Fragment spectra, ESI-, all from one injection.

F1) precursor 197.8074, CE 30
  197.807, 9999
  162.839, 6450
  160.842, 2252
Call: Likely inorganic or metal-containing ion. A better scan would help confirm this. (p = 0.78). It comes off at 4.1 min.

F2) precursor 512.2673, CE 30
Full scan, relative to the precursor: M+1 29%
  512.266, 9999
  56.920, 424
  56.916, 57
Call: Ion formula probably C26H42NO7S-. Another ion of the same compound would help confirm this. It comes off at 4.2 min.

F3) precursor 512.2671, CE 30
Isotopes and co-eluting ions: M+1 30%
  145.029, 9999 = C9H5O2-
  57.031, 5688
  175.040, 4140 = C10H7O3-
  193.050, 3693 = C10H9O4-
  321.099, 2990
  395.865, 1401
Call: Ion formula probably C26H42NO7S-. Another ion of the same compound would help confirm this. (p = 0.53). It comes off at 4.1 min.

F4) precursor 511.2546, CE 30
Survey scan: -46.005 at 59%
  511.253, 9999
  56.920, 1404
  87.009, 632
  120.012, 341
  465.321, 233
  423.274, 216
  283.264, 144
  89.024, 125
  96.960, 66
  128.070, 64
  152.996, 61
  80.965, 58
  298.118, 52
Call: No formula scored well. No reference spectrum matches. It comes off at 4.2 min.

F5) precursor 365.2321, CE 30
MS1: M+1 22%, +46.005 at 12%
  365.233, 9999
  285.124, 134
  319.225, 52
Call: Composition C21H33O5-; not identified further. A better scan would help confirm this. It comes off at 4.3 min.

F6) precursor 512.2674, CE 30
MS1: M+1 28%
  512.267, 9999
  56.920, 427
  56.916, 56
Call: Ion formula probably C26H42NO7S-. Another ion of the same compound would help confirm this. It comes off at 4.3 min.

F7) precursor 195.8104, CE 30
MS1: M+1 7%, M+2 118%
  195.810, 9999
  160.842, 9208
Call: Likely inorganic or metal-containing ion. (p = 0.65). It comes off at 4.1 min.

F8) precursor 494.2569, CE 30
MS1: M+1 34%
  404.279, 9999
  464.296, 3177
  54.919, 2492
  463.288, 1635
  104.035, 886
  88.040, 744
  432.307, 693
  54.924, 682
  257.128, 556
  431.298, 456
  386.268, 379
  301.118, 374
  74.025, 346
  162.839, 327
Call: No formula scored well. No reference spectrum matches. It comes off at 4.2 min.

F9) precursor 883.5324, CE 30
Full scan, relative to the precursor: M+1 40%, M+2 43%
  423.273, 9999 = C24H39O6-
  459.254, 4057 = C30H35O4-
  460.266, 1455 = C23H40O9-•
  421.260, 1371 = C24H37O6-
  464.301, 1192
  181.051, 933 = C9H9O4-
  424.276, 821
  883.525, 792 = C48H80ClO12- precursor
  137.024, 756 = C7H5O3-
  433.149, 655 = C22H25O9-
  445.149, 612 = C23H25O9-
  461.267, 575 = C24H42ClO6-
  223.063, 498
  102.919, 488
Call: Ion formula probably C48H80ClO12-. Another ion of the same compound would help confirm this. (p = 0.72). It comes off at 4.2 min.

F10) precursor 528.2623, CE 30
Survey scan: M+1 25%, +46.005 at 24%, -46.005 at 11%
  528.262, 9999 = C26H42NO8S- precursor
  481.316, 124
  96.960, 78 = HO4S-
  482.320, 71
  80.965, 64 = HO3S-
  122.976, 63 = C2H3O4S-
Call: Ion formula probably C26H42NO8S-. A better scan would help confirm this. (p = 0.82). It comes off at 4.1 min.

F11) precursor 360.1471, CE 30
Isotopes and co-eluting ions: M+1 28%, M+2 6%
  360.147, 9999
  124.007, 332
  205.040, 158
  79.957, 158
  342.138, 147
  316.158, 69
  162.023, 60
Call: Mass differences fit CO2 to 316.158. Tentative formulas, best first: C16H26NO6S- (89% of fragment height). If right, neutral C16H27NO6S, [M-H]-. If C16H26NO6S-: assigned ions: 342.138 C16H24NO5S-, 316.158 C15H26NO4S-, 162.023 C5H8NO3S-, 124.007 C2H6NO3S-. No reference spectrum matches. It comes off at 4.1 min.

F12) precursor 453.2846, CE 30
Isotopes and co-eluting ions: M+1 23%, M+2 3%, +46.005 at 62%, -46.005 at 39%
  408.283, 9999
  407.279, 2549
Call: Ion formula probably C25H41O7-. Some main peaks are unassigned, so the spectrum may be mixed. It comes off at 4.2 min.

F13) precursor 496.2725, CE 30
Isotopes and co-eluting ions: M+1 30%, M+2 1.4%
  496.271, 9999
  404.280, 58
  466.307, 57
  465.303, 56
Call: Ion formula probably C26H42NO6S-. Another ion of the same compound would help confirm this. It comes off at 4.2 min.

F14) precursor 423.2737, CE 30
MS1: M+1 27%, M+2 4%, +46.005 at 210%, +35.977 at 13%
  59.014, 9999 = C2H3O2-
  365.259, 5317
  364.256, 2169
  60.017, 1379
  61.018, 983
  363.248, 912
  329.238, 515
Call: Ion formula probably C24H39O6-. May be an in-source fragment. (p = 0.78). It comes off at 4.2 min.

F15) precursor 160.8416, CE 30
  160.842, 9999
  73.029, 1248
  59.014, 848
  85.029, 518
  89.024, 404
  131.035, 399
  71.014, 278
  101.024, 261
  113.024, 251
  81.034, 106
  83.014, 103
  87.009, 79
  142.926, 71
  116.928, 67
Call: No formula scored well. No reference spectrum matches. It comes off at 4.1 min.

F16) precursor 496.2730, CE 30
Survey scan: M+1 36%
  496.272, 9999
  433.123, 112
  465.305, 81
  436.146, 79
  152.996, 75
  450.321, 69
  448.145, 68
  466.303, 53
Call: Ion formula probably C26H42NO6S-. Another ion of the same compound would help confirm this. It comes off at 4.1 min.

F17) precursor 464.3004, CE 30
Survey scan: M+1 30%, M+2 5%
  421.258, 9999 = C24H37O6-
  74.025, 817 = C2H4NO2-
  385.238, 788 = C24H33O4-
  403.248, 616 = C24H35O5-
  420.245, 386
Call: Ion formula probably C26H42NO6-. Class: Steroids and steroid derivatives. (p = 0.65). It comes off at 4.2 min.

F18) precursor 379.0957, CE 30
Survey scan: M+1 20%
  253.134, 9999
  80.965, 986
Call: Tentative formulas, best first: C17H19N2O6S- (85% of fragment height). If right, neutral C17H20N2O6S, [M-H]-. If C17H19N2O6S-: assigned ions: 253.134 C16H17N2O-, 80.965 HO3S-. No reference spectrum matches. It comes off at 4.1 min.

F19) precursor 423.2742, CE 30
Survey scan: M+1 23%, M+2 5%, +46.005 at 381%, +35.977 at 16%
  59.014, 9999 = C2H3O2-
  423.274, 4030 = C24H39O6- precursor
  362.241, 3730
  364.256, 998
  60.017, 840
  361.238, 806 = C22H33O4-
  344.120, 614
Call: Ion formula probably C24H39O6-. (p = 0.78). It comes off at 4.1 min.

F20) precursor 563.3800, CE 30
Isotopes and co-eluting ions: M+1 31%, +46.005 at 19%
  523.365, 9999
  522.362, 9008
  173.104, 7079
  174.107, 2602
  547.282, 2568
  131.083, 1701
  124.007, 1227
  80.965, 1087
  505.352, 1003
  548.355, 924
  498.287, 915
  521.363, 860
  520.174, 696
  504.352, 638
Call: Composition C30H51N4O6-; not identified further. It comes off at 4.1 min.

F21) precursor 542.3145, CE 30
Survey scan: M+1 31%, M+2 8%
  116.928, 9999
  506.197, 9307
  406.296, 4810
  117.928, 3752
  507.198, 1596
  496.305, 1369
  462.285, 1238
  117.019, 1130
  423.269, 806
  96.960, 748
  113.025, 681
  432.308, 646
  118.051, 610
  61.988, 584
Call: Composition C28H48NO7S-; not identified further. A better scan would help confirm this. Some main peaks are unassigned, so the spectrum may be mixed. It comes off at 4.2 min.

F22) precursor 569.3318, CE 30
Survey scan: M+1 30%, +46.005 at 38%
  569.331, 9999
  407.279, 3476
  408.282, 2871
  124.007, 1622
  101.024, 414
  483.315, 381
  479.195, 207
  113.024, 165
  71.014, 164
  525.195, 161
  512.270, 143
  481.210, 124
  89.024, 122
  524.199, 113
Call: Ion formula probably C30H49O10-. A better scan would help confirm this. It comes off at 4.2 min.

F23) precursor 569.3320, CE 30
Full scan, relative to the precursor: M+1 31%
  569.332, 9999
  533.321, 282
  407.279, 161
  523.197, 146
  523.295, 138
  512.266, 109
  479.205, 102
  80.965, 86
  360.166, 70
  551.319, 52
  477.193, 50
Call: Ion formula probably C30H49O10-. A better scan would help confirm this. It comes off at 4.1 min.

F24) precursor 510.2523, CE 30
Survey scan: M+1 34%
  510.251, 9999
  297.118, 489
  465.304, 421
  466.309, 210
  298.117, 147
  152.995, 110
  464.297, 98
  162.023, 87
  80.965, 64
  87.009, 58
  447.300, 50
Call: Ion formula probably C26H40NO7S-. Another ion of the same compound would help confirm this. It comes off at 4.2 min.

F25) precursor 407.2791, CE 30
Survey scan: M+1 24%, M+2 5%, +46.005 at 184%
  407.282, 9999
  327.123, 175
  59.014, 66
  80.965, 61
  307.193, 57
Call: Ion formula probably C24H39O5-. May be an in-source fragment. It comes off at 4.2 min.

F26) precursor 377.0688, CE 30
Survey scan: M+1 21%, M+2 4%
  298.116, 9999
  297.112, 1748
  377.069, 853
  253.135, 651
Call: Composition C18H17O7S-; not identified further. A better scan would help confirm this. Some main peaks are unassigned, so the spectrum may be mixed. It comes off at 4.1 min.

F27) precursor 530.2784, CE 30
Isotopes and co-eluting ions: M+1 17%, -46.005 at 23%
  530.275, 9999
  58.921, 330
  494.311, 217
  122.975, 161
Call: Ion formula probably C26H44NO8S-. A better scan would help confirm this. It comes off at 4.1 min.

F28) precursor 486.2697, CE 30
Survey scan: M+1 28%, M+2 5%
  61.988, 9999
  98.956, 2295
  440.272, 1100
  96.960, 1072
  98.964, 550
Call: Ion formula probably C24H40NO9-. Another ion of the same compound would help confirm this. (p = 0.52). It comes off at 4.2 min.

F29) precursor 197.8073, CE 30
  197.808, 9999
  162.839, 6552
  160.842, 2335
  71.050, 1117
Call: Likely inorganic or metal-containing ion. A better scan would help confirm this. (p = 0.78). It comes off at 4.2 min.

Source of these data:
Sample origin: Mus musculus
Acquired on: Thermo Orbitrap Exploris 120
Run details: time: 8 weeks; material: ileal contents; extract: 80% methanol-water; strain: C57BL/6J; treatment: sodium fluoride (gavage); dose: 12 mg/kg
Dataset: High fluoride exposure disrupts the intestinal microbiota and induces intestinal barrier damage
